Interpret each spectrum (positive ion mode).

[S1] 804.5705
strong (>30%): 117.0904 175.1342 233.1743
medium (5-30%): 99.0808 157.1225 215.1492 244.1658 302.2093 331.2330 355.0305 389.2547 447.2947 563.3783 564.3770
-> Small ions: 157.1225 C9H17O2+, 99.0808 C6H11O+. No formula scored well. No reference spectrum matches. Elutes at 8.7 min.

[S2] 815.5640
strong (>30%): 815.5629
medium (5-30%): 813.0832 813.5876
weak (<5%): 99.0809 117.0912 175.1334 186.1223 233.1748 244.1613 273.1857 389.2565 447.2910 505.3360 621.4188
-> Small ions: 117.0912 C6H13O2+, 99.0809 C6H11O+. No formula scored well. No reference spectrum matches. Elutes at 8.7 min.

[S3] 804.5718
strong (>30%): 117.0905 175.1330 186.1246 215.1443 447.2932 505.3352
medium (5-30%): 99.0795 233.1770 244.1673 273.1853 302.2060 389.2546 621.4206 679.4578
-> No formula scored well. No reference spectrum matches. Elutes at 8.7 min.

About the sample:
Species: Homo sapiens
Acquired on: maXis
Preparation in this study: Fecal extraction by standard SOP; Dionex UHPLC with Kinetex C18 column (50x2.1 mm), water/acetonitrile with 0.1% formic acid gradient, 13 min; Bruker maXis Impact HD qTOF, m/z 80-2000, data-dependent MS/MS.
Sample metadata: material: feces
Project: Danone fermentation study
